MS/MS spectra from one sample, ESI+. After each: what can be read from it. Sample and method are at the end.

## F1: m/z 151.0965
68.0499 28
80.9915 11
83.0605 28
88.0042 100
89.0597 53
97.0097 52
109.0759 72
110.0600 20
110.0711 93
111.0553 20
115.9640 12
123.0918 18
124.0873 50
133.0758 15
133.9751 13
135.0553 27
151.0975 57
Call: Fragments with one fitting formula: 110.0711 C5H8N3+, 109.0759 C6H9N2+, 89.0597 C4H9O2+. Commonly read as 110.0711 (histidine immonium), 89.0597 (polyethylene glycol unit), though other structures fit. Retention time: 701 s.

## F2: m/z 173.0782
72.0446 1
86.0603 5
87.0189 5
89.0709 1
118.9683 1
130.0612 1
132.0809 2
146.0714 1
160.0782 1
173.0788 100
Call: Best ion formula, uncertain: C6H14NaO4+. This ion alone may not settle the call. Retention time: 702 s.

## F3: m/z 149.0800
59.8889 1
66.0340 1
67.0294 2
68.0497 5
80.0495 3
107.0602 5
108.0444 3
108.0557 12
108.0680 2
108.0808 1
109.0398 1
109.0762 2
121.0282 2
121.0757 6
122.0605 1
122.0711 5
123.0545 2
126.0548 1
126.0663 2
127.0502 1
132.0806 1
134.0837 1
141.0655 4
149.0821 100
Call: Fragments with one fitting formula: 121.0757 C7H9N2+, 107.0602 C6H7N2+, 68.0497 C4H6N+. Retention time: 702 s.

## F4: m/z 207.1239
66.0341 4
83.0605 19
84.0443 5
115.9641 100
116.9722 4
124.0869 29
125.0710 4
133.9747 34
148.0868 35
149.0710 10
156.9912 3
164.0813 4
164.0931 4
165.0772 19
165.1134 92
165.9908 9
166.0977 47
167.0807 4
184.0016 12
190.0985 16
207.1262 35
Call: Precursor loses NH3 to 190.0985, C2H2O to 165.1134, C3H6 to 165.0772. Main product ions: 166.0977 C8H12N3O+, 165.1134 C8H13N4+. Ion formula C10H15N4O+; adduct and structure open. Retention time: 703 s.

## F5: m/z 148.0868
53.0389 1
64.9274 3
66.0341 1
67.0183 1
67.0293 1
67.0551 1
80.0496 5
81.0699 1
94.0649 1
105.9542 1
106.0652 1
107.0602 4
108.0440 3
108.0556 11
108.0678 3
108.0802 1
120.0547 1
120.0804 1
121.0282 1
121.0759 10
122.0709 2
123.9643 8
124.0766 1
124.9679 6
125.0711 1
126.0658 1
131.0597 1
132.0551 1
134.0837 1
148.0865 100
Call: Precursor loses HCN to 121.0759, C2H4 to 120.0547. Peaks explained: 121.0759 C7H9N2+, 108.0556 C5H6N3+, 80.0496 C5H6N+. Best ion formula, uncertain: C8H10N3+. Possibly formed in the source. Retention time: 703 s.

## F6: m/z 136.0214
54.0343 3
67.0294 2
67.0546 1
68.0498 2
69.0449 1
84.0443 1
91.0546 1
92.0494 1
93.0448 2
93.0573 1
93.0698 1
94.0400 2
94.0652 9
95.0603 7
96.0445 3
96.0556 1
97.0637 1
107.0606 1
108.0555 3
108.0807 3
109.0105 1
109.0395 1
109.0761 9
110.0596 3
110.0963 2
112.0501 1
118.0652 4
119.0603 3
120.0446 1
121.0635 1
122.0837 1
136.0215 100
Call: Best ion formula, uncertain: C7H6NS+. The call may need more than this one scan. Retention time: 703 s.

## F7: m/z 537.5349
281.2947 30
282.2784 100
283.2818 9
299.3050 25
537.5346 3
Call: Fragments: 282.2784 C18H36NO+, 281.2947 C18H37N2+. Tentatively N-[2-(hexadecanoylamino)ethyl]hexadecanamide, CCCCCCCCCCCCCCCC(=O)NCCNC(=O)CCCCCCCCCCCCCCC or a related isomer (C34H68N2O2, [M+H]+). Likely class: Fatty Acyls. Retention time: 704 s.
Structure candidates for C34H68N2O2 [M+H]+, most likely first: N-[2-(hexadecanoylamino)ethyl]hexadecanamide, CCCCCCCCCCCCCCCC(=O)NCCNC(=O)CCCCCCCCCCCCCCC 68%; not listed 32%

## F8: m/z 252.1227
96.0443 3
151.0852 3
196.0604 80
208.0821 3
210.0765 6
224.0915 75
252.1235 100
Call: Precursor loses C2H4 to 224.0915, C4H8 to 196.0604. Ranked ion formulas (unconfirmed): C13H18NO4+, score 0.84. Retention time: 704 s.

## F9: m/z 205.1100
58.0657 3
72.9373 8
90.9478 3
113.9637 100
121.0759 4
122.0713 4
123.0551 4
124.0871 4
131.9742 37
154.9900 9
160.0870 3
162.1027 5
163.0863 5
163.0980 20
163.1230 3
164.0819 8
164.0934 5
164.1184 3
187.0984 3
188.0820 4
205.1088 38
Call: Fragments with one fitting formula: 163.0980 C8H11N4+, 162.1027 C9H12N3+. Retention time: 704 s.

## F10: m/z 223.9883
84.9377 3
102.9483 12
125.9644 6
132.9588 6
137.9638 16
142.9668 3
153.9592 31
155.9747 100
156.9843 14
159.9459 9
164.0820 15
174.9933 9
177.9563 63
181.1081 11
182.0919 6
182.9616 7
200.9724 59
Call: Reads as inorganic or metal-containing ion. Retention time: 705 s.

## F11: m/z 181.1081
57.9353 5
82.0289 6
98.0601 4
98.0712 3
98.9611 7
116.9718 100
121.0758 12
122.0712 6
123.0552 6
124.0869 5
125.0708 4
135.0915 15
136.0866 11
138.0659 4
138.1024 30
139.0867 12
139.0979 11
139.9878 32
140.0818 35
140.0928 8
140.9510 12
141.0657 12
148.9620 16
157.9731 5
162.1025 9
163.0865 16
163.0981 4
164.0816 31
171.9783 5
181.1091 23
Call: Precursor loses NH3 to 164.0816, C2H2O to 139.0979, HNCO to 138.1024, CH3NO to 136.0866. Ion formula C8H13N4O+; adduct and structure open. This ion alone may not settle the call. Retention time: 705 s.

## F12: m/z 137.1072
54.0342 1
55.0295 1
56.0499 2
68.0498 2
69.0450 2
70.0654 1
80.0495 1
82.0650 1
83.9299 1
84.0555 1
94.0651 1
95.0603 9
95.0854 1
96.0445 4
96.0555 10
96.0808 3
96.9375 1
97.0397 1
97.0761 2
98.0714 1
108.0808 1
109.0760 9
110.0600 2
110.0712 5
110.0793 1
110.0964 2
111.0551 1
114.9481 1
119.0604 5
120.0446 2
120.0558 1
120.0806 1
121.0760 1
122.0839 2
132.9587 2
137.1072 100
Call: Precursor loses HCN to 110.0964, C2H4 to 109.0760, C3H6 to 95.0603, C5H8 to 69.0450. Peaks explained: 109.0760 C6H9N2+, 97.0761 C5H9N2+, 96.0808 C6H10N+, 95.0603 C5H7N2+. Ion formula C8H13N2+; adduct and structure open. Retention time: 705 s.
Structure candidates for C8H12N2 [M+H]+, most likely first: 2-ethyl-3,5-dimethylpyrazine, CCc1ncc(C)nc1C 14%; 2,3,5,6-Tetramethylpyrazine, Cc1nc(C)c(C)nc1C 6%; 3-Ethyl-2,5-dimethylpyrazine, CCc1nc(C)cnc1C 6%; 2-Isopropyl-5-methylpyrazine, Cc1cnc(C(C)C)cn1 4%; 5-Ethyl-2,3-dimethylpyrazine, CCc1cnc(C)c(C)n1 3%; not listed 67%

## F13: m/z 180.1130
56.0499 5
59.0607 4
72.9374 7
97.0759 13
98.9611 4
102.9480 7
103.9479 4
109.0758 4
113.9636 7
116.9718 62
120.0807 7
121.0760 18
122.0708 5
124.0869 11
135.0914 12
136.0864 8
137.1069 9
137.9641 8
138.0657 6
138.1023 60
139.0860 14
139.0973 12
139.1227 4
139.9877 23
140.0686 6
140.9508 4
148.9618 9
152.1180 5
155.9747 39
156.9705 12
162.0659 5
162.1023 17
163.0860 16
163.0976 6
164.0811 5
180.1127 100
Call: Precursor loses NH3 to 163.0860, H2O to 162.1023, C2H2O to 138.1023, CH3NO to 135.0914. Main product ions: 138.1023 C7H12N3+, 121.0760 C7H9N2+. Best ion formula, uncertain: C9H14N3O+. Retention time: 706 s.

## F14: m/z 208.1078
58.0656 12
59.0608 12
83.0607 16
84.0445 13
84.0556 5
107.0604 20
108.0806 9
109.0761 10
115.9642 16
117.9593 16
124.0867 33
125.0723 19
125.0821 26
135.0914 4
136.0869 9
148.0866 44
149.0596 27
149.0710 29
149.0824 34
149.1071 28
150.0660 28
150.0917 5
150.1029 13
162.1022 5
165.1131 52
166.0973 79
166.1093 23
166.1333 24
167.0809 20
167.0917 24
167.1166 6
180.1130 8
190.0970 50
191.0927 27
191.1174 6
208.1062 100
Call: Precursor loses H2O to 190.0970, C2H2O to 166.0973, C2H4O2 to 148.0866. Fragments with one fitting formula: 166.0973 C8H12N3O+, 149.0824 C7H9N4+, 148.0866 C8H10N3+. Retention time: 706 s.

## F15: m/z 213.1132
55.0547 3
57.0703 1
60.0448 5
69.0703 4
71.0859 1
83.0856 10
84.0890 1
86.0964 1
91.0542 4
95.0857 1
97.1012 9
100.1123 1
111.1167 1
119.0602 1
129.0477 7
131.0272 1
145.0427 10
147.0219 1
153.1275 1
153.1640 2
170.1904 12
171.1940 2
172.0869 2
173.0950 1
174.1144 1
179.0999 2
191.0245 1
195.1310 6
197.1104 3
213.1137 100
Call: Best ion formula, uncertain: C12H13N4+. A better scan would help confirm this. Retention time: 707 s.

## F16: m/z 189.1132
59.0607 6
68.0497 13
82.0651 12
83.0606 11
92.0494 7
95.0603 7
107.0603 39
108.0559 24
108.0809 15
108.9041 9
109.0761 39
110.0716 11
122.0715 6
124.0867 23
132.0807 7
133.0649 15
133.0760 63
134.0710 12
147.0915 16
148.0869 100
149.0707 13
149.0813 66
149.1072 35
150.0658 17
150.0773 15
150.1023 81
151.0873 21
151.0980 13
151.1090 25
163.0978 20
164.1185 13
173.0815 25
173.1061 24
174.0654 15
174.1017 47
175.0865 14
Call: Best ion formula, uncertain: C10H13N4+. A better scan would help confirm this. Retention time: 707 s.

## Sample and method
Organism or sample type: Mus musculus
Instrument: Q Exactive
This injection: treatment: MV; strain: C57BL/6N; latitude and longitude as deposited: 42.06 N, 87.67 W; method: C18 reverse phase, positive mode, Q Exactive; extract: methanol-water (1:1); time: surgery; sleep: ad libitum; material: stool
Study: ONR Primary - Stool
MassIVE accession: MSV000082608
